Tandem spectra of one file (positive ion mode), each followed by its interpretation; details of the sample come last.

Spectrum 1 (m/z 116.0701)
116.0700 7 C5H10NO2+ (precursor)
89.0379 2
88.0751 13 C4H10NO+ (CO lost)
86.0958 5
84.0802 7
84.0438 9 C4H6NO+ (CH4O lost)
74.0959 17
71.0487 6 C4H7O+ (CH3NO lost)
70.0647 100 C4H8N+ (CH2O2 lost)
69.0694 7
58.0648 25 C3H8N+ (C2H2O2 lost)
56.0491 19 C3H6N+ (C2H4O2 lost)
55.0539 2
51.9396 7
Annotation?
Tentatively Proline, O=C(O)C1CCCN1 (C5H9NO2, [M+H]+). Likely class: Carboxylic acids and derivatives. Elutes at 16.6 min.
Possible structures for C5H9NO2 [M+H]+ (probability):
- Proline, O=C(O)C1CCCN1 0.68
- none of these 0.32

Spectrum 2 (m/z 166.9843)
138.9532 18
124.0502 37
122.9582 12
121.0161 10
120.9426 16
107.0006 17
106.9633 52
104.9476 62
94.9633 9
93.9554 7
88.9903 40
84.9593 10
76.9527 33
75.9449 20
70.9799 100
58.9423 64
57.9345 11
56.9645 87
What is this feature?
Likely inorganic or metal-containing ion. Elutes at 16.8 min.

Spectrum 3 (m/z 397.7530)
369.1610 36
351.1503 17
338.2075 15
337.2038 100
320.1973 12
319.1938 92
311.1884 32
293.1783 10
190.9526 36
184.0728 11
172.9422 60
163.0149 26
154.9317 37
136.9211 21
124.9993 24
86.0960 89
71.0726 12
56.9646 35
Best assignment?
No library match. No confident formula. Low-mass fragments fit 86.0960 C5H12N+. Elutes at 16.8 min.

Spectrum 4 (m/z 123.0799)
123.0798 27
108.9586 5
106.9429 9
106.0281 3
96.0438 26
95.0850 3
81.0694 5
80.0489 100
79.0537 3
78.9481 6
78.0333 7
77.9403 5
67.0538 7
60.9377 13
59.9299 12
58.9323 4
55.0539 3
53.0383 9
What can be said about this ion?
Best ion formula, uncertain: C8H11O+. A better scan would help confirm this. Elutes at 16.7 min.

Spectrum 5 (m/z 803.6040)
744.4595 3
620.4708 19
619.4662 3
184.0728 100 C5H15NO4P+
146.9812 39
124.9993 9 C2H6O4P+
109.1007 3
95.0851 5 C7H11+
93.0694 3
87.0994 3
86.0960 33 C5H12N+
83.0851 3
81.0694 5 C6H9+
71.0726 4
69.0695 4 C5H9+
67.0539 4 C5H7+
60.0805 3
55.0540 3
Best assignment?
Tentatively the lipid SM 42:7;O2 (C47H83N2O6P, [M+H]+). Elutes at 16.7 min.

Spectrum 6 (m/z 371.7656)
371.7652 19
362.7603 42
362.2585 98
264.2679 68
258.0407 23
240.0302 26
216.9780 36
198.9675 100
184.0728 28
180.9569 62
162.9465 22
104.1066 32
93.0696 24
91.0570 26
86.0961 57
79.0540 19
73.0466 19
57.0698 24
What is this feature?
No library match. No confident formula. Low-mass fragments fit 104.1066 C5H14NO+, 93.0696 C7H9+, 86.0961 C5H12N+, 79.0540 C6H7+, 57.0698 C4H9+. Commonly read as 104.1066 (choline), though other structures fit. Elutes at 16.8 min.

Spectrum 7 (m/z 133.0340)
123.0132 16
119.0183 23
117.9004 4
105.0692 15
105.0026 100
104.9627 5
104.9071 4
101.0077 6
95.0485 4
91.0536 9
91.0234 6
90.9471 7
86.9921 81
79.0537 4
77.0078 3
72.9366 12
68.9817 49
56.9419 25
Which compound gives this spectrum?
Probably not a sample metabolite as such: magnesium adduct ion, MgC3H9O4+. Elutes at 16.7 min.

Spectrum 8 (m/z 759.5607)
187.0803 3
186.0773 26
185.0760 35
184.0727 100
124.9992 8
87.0992 5
86.0958 16 C5H12N+
60.0804 4
Annotation?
Best ion formula, uncertain: C39H81N2NaO8P+. This ion alone may not settle the call. Elutes at 16.8 min.

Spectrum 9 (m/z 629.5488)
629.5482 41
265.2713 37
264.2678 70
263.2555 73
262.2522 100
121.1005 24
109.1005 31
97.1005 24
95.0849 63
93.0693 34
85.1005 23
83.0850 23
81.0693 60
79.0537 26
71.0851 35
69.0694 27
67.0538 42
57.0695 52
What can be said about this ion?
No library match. No confident formula. Low-mass fragments fit 121.1005 C9H13+, 109.1005 C8H13+, 97.1005 C7H13+, 95.0849 C7H11+, 93.0693 C7H9+, 85.1005 C6H13+, 83.0850 C6H11+, 81.0693 C6H9+, 79.0537 C6H7+, 71.0851 C5H11+, 69.0694 C5H9+, 67.0538 C5H7+, 57.0695 C4H9+. Elutes at 16.6 min.

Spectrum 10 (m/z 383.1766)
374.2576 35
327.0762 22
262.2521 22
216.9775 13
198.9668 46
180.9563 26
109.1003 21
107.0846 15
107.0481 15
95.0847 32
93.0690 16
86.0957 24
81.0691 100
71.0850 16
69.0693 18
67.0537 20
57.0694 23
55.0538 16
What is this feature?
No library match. No confident formula. Low-mass fragments fit 109.1003 C8H13+, 107.0846 C8H11+, 107.0481 C7H7O+, 95.0847 C7H11+, 93.0690 C7H9+, 86.0957 C5H12N+, 81.0691 C6H9+, 71.0850 C5H11+, 69.0693 C5H9+, 67.0537 C5H7+, 57.0694 C4H9+, 55.0538 C4H7+. Elutes at 16.6 min.

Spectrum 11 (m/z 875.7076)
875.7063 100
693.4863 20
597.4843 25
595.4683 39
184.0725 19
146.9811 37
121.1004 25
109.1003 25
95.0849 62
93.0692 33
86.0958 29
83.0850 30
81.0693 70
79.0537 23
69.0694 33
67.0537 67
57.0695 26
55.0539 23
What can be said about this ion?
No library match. No confident formula. Low-mass fragments fit 121.1004 C9H13+, 109.1003 C8H13+, 95.0849 C7H11+, 93.0692 C7H9+, 86.0958 C5H12N+, 83.0850 C6H11+, 81.0693 C6H9+, 79.0537 C6H7+, 69.0694 C5H9+, 67.0537 C5H7+, 57.0695 C4H9+, 55.0539 C4H7+. Elutes at 16.7 min.

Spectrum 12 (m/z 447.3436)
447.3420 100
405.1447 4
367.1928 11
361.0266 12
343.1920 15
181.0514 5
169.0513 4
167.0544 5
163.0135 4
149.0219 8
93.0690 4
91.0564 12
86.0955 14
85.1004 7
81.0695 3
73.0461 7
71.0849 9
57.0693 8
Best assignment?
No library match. No confident formula. Low-mass fragments fit 149.0219 C8H5O3+, 93.0690 C7H9+, 86.0955 C5H12N+, 85.1004 C6H13+, 81.0695 C6H9+, 71.0849 C5H11+, 57.0693 C4H9+. Commonly read as 149.0219 (phthalate), 86.0955 (leucine or isoleucine immonium), though other structures fit. Elutes at 16.8 min.

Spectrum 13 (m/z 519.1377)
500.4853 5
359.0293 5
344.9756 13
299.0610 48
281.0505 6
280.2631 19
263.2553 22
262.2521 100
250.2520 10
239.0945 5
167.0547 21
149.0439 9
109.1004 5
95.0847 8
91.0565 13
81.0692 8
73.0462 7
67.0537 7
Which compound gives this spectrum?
Likely siloxane background ion. A better scan would help confirm this. Elutes at 16.8 min.

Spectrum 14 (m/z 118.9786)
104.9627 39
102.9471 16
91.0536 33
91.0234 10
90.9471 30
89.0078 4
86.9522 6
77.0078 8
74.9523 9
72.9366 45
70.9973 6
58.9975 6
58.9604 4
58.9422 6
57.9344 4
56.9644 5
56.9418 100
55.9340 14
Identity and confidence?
Probably not a sample metabolite as such: iron adduct ion, FeC2H7O2+. Elutes at 16.8 min.

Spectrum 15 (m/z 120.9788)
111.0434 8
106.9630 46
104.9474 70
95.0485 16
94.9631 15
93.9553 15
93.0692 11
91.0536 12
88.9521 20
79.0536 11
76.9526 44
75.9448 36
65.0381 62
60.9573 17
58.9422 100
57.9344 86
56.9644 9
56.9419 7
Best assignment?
Likely inorganic or metal-containing ion. Elutes at 16.7 min.

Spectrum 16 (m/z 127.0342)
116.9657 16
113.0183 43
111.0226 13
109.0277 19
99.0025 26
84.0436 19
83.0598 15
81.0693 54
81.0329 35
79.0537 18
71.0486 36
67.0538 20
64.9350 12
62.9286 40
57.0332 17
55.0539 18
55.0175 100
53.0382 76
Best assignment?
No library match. No confident formula. Precursor loses C2H4 to 99.0025. Low-mass fragments fit 71.0486 C4H7O+. Elutes at 16.7 min.

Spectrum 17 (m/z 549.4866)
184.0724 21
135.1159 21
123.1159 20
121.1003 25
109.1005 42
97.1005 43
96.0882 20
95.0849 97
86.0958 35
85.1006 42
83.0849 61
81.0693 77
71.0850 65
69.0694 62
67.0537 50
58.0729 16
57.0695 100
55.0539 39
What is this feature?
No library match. No confident formula. Low-mass fragments fit 135.1159 C10H15+, 123.1159 C9H15+, 121.1003 C9H13+, 109.1005 C8H13+, 97.1005 C7H13+, 95.0849 C7H11+, 86.0958 C5H12N+, 85.1006 C6H13+, 83.0849 C6H11+, 81.0693 C6H9+, 71.0850 C5H11+, 69.0694 C5H9+, 67.0537 C5H7+, 57.0695 C4H9+, 55.0539 C4H7+. Elutes at 16.6 min.

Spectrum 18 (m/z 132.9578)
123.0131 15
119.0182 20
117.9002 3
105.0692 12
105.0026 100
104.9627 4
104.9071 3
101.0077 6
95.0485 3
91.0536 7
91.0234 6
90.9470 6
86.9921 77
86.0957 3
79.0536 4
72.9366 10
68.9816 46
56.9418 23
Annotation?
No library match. No confident formula. Precursor loses C2H4O2 to 72.9366. Elutes at 16.7 min.

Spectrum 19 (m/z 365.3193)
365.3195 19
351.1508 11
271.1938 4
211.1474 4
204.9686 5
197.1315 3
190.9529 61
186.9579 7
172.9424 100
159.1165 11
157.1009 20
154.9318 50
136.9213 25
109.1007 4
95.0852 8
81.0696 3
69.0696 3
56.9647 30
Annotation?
Best ion formula, uncertain: C27H41+. A better scan would help confirm this. Some main peaks are unassigned, so the spectrum may be mixed. Elutes at 16.6 min.

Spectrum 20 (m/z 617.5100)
343.1945 38
313.2723 31 C19H37O3+
283.0179 30
264.2680 48
147.1161 31 C11H15+
135.1158 37 C10H15+
123.1167 45 C9H15+
121.1005 51 C9H13+
109.1011 63 C8H13+
95.0848 100 C7H11+
93.0691 37 C7H9+
85.1007 34 C6H13+
81.0695 68 C6H9+
71.0853 56 C5H11+
69.0694 69 C5H9+
67.0537 69 C5H7+
57.0696 60 C4H9+
55.0539 61 C4H7+
Best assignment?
Best ion formula, uncertain: C39H69O5+. A better scan would help confirm this. Elutes at 16.7 min.

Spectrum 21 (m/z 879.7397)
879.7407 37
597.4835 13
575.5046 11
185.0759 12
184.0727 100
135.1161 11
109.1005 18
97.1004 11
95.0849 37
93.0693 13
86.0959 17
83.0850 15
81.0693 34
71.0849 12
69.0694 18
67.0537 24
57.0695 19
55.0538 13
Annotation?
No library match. No confident formula. Low-mass fragments fit 135.1161 C10H15+, 109.1005 C8H13+, 97.1004 C7H13+, 95.0849 C7H11+, 93.0693 C7H9+, 86.0959 C5H12N+, 83.0850 C6H11+, 81.0693 C6H9+, 71.0849 C5H11+, 69.0694 C5H9+, 67.0537 C5H7+, 57.0695 C4H9+, 55.0538 C4H7+. Elutes at 16.6 min.

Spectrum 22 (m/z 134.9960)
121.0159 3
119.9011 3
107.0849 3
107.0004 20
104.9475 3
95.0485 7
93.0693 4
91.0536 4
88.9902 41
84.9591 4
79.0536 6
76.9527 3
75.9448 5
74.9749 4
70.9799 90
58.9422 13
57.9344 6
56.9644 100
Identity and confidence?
Probably not a sample metabolite as such: calcium adduct ion, CaC2H7O4+. Elutes at 16.8 min.

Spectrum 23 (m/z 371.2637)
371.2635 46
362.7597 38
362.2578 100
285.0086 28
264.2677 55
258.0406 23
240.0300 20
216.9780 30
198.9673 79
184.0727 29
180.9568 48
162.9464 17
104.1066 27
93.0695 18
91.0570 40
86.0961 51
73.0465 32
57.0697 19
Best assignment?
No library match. No confident formula. Low-mass fragments fit 104.1066 C5H14NO+, 93.0695 C7H9+, 86.0961 C5H12N+, 57.0697 C4H9+. Commonly read as 104.1066 (choline), though other structures fit. Elutes at 16.8 min.

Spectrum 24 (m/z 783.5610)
187.0803 3
186.0773 23
185.0761 34
184.0728 100
124.9992 11
104.1065 2
87.0992 5
86.0958 17 C5H12N+
60.0804 4 C3H10N+
Which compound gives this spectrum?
Best ion formula, uncertain: C41H81N2NaO8P+. This ion alone may not settle the call. Elutes at 16.7 min.

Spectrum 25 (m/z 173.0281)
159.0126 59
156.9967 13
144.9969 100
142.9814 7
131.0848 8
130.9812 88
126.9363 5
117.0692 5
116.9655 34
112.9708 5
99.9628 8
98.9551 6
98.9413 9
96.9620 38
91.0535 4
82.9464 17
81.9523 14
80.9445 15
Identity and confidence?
Likely inorganic or metal-containing ion. A better scan would help confirm this. Elutes at 16.6 min.

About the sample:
Sample origin: Homo sapiens
MS platform: Orbitrap Fusion Lumos
Study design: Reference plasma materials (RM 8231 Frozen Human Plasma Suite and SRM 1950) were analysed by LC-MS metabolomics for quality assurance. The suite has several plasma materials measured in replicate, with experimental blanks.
Extract: cold ethanol protein precipitation
Method: C18 HSS T3, positive mode
Material: plasma (NIST SRM 1950)
Project: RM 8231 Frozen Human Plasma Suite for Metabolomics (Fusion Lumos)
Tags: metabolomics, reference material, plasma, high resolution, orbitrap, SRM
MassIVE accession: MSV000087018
